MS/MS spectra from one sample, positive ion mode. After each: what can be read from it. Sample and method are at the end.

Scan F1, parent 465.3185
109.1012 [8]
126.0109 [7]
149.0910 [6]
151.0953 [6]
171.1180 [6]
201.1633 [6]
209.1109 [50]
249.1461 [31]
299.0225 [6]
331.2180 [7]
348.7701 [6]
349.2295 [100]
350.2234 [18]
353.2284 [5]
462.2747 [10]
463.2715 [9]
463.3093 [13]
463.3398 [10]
Small ions: 149.0910 C5H13N2O3+, 109.1012 C8H13+. Formula: undetermined. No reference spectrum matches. Observed at 6.9 min.

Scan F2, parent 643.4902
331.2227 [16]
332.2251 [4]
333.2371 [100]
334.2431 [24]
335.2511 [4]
Tentative composition C38H68NaO6+. Another ion of the same compound would help confirm this. Observed at 7.3 min.
Fragment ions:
  331.2227: C19H32NaO3+
  333.2371: C19H34NaO3+

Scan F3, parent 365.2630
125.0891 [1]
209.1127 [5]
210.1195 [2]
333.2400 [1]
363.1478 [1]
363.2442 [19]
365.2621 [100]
Composition C20H38NaO4+; not identified further. Another ion of the same compound would help confirm this. Observed at 7.1 min.

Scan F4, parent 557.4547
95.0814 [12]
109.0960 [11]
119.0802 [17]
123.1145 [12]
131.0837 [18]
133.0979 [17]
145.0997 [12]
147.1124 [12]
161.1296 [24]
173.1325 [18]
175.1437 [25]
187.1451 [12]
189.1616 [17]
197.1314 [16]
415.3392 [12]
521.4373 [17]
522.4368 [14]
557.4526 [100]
Tentative composition C36H61O4+. This scan alone may not settle the call. Observed at 6.1 min.

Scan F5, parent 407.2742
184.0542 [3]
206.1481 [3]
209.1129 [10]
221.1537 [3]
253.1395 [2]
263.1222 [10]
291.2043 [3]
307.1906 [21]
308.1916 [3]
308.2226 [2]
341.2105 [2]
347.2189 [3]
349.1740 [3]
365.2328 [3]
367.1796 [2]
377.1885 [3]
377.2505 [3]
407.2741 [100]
Tentative formulas, best first: C19H39N2O7+ 0.10. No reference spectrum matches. Observed at 6.5 min.

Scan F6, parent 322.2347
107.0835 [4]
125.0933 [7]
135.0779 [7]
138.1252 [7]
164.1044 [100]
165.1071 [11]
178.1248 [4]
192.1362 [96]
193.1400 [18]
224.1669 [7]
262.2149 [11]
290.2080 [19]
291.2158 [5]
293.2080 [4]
Tentative composition C19H32NO3+. This scan alone may not settle the call. Some main peaks are unassigned, so the spectrum may be mixed. Observed at 6.6 min.

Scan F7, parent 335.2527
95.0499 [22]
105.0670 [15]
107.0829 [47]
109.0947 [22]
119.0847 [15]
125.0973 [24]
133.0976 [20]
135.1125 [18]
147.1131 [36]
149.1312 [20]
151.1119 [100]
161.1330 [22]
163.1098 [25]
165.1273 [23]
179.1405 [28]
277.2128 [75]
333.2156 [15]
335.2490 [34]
Small ions: 161.1330 C12H17+, 125.0973 C8H13O+. Formula: undetermined. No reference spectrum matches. Observed at 7.5 min.

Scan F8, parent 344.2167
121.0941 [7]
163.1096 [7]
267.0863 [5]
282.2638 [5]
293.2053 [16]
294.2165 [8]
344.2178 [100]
Tentative composition C19H31NNaO3+. Another ion of the same compound would help confirm this. Observed at 6.6 min.

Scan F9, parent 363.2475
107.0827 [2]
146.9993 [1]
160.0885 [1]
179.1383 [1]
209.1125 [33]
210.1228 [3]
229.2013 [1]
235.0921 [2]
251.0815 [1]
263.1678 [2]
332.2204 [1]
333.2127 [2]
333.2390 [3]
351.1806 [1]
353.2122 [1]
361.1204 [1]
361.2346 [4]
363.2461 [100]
Tentative composition C20H36NaO4+. This scan alone may not settle the call. Observed at 7.0 min.
Fragment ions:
  209.1125: C10H18NaO3+
  235.0921: C11H16NaO4+
  333.2390: C19H34NaO3+ (loss of CH2O)
  363.2461: precursor

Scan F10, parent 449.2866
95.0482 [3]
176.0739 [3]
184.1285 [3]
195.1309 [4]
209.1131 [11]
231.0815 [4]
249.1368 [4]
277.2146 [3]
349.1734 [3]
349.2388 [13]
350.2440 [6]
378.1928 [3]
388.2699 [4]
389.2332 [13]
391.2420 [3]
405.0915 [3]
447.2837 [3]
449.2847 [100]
Tentative composition C26H41O6+. Another ion of the same compound would help confirm this. Observed at 6.6 min.
Fragment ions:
  95.0482: C6H7O+
  231.0815: C17H11O+
  277.2146: C18H29O2+
  349.2388: C21H33O4+
  389.2332: C23H33O5+ (loss of C3H8O)
  449.2847: precursor

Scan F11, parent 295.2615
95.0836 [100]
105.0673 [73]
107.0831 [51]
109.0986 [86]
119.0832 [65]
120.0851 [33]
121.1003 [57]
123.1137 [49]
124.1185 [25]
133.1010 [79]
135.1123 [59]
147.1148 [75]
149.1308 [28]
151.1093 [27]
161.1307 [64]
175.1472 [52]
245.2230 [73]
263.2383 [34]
Composition C19H35O2+; not identified further. This scan alone may not settle the call. Some main peaks are unassigned, so the spectrum may be mixed. Observed at 7.0 min.

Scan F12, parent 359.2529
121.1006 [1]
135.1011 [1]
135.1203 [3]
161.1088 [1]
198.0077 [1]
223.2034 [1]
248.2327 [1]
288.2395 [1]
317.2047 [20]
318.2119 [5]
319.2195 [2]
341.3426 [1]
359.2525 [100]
Tentative composition C21H36NaO3+. Another ion of the same compound would help confirm this. Observed at 7.5 min.

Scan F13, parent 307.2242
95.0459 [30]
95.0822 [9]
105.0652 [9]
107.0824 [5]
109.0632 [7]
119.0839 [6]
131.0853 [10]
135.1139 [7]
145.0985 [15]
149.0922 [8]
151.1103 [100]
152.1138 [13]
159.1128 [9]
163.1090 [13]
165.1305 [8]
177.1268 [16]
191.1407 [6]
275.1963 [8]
Tentative composition C19H31O3+. This scan alone may not settle the call. Observed at 6.6 min.
Fragment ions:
  109.0632: C7H9O+
  119.0839: C9H11+
  131.0853: C10H11+
  151.1103: C10H15O+
  177.1268: C12H17O+

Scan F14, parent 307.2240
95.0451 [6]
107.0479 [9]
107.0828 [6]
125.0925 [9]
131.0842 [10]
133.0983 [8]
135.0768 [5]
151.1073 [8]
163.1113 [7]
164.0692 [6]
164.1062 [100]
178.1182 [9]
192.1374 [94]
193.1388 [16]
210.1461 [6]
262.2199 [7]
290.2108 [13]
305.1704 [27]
Tentative composition C19H31O3+. This scan alone may not settle the call. Some main peaks are unassigned, so the spectrum may be mixed. Observed at 5.9 min.

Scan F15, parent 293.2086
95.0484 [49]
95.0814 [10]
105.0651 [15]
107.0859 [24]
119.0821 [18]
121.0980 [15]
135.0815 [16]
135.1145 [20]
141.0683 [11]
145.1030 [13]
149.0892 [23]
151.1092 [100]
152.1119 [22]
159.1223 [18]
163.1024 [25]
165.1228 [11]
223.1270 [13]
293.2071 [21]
Tentative composition C18H29O3+. Some main peaks are unassigned, so the spectrum may be mixed. Observed at 6.5 min.

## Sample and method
Source given for the study: animalia
Acquired on: maXis
Preparation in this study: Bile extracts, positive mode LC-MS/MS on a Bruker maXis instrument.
Method: positive mode LC-MS/MS, maXis
Material: bile
Study: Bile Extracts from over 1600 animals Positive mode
